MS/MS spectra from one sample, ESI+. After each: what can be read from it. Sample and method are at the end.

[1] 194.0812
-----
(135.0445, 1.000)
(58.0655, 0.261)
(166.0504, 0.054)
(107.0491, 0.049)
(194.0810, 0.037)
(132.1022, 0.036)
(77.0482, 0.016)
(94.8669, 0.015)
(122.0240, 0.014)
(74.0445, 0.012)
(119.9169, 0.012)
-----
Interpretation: Tentative formulas, best first: C10H12NO3+ (76% of fragment height). Small ions: 58.0655 C3H8N+. Retention time: 136 s.

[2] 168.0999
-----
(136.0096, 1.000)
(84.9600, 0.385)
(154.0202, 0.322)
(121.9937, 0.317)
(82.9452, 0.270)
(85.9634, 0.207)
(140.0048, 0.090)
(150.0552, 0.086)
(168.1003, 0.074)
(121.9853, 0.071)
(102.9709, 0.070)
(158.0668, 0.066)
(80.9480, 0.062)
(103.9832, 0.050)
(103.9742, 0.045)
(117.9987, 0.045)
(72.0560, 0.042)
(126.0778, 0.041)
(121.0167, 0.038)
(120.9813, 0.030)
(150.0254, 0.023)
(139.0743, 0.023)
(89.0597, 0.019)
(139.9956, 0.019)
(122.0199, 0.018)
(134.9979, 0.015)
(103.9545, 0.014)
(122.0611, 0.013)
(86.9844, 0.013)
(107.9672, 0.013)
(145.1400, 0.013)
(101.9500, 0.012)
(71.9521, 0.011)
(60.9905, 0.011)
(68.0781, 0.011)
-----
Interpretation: Best ion formula, uncertain: C5H10N7+. This spectrum alone may not be enough to confirm it. Much of the strong signal is not assigned to this ion. Retention time: 171 s.

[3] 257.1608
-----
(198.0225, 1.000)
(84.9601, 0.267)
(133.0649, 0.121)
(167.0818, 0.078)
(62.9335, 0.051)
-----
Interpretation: Small ions: 167.0818 C8H11N2O2+, 133.0649 C9H9O+. Retention time: 248 s.

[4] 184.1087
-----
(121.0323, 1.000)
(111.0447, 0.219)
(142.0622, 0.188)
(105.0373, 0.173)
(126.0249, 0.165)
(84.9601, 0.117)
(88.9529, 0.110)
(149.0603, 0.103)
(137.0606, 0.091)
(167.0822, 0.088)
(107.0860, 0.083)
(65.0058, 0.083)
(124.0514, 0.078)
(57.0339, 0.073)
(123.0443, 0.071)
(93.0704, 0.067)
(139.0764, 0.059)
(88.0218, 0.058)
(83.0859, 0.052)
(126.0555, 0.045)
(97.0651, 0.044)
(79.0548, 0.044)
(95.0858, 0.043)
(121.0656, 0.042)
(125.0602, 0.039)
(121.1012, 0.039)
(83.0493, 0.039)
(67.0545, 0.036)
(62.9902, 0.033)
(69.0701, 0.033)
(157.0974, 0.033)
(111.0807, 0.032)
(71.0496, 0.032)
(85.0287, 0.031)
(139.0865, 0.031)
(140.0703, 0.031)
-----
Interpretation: Losses from the precursor: C3H6 to 142.0622. Small ions: 167.0822 C8H11N2O2+, 137.0606 C8H9O2+, 124.0514 C5H6N3O+, 123.0443 C7H7O2+, 111.0447 C6H7O2+, 107.0860 C8H11+, 93.0704 C7H9+, 83.0859 C6H11+, 57.0339 C3H5O+. Retention time: 280 s.

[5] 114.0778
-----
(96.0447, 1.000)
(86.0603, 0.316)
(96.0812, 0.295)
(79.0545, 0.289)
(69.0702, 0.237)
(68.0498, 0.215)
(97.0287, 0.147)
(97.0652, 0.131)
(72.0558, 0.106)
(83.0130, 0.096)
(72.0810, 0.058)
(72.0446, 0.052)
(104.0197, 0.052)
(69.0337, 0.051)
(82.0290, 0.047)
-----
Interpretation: Best ion formula, uncertain: C3H8N5+. Possibly formed in the source. Retention time: 308 s.

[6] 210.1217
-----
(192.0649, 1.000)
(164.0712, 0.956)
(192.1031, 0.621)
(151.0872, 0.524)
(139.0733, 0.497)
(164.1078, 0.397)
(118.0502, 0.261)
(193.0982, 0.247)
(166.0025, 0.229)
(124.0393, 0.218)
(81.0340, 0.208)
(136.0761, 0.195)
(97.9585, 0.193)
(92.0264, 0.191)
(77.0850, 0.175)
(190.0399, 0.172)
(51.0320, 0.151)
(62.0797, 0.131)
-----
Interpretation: Small ions: 124.0393 C6H6NO2+. Retention time: 310 s.

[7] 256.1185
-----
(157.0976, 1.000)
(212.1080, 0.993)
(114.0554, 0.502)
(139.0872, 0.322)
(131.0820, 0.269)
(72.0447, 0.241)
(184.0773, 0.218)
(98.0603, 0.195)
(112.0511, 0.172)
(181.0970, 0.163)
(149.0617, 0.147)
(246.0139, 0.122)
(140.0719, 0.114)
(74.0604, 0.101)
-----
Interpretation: Small ions: 139.0872 C7H11N2O+, 131.0820 C5H11N2O2+, 114.0554 C5H8NO2+, 112.0511 C4H6N3O+, 98.0603 C5H8NO+, 74.0604 C3H8NO+, 72.0447 C3H6NO+. Retention time: 360 s.

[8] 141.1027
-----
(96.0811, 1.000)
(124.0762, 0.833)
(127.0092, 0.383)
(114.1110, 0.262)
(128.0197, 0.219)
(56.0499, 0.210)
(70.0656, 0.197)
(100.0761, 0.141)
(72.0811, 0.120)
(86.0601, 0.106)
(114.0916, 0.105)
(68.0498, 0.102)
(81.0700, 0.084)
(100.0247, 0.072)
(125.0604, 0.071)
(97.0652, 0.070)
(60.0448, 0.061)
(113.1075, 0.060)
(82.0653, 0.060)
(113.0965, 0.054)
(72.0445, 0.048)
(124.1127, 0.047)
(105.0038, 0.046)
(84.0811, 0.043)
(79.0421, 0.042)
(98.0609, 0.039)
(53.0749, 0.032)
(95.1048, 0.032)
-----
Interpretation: Ion C7H13N2O+, likely [M+H]+ of C7H12N2O; structure open. Estimated probability 0.71. Retention time: 372 s.
Assigned peaks: 124.0762 C7H10NO+ | 114.0916 C6H12NO+ | 113.1075 C6H13N2+ | 100.0761 C5H10NO+ | 97.0652 C6H9O+ | 96.0811 C6H10N+ | 86.0601 C4H8NO+ | 84.0811 C5H10N+ | 82.0653 C5H8N+ | 81.0700 C6H9+ | 72.0811 C4H10N+ | 72.0445 C3H6NO+ | 70.0656 C4H8N+ | 68.0498 C4H6N+ | 60.0448 C2H6NO+ | 56.0499 C3H6N+

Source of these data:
Mass spectrometer: Q Exactive
Preparation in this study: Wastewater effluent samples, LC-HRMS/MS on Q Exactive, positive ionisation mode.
This injection: material: wastewater effluent; method: positive mode LC-MS/MS Q Exactive
Dataset: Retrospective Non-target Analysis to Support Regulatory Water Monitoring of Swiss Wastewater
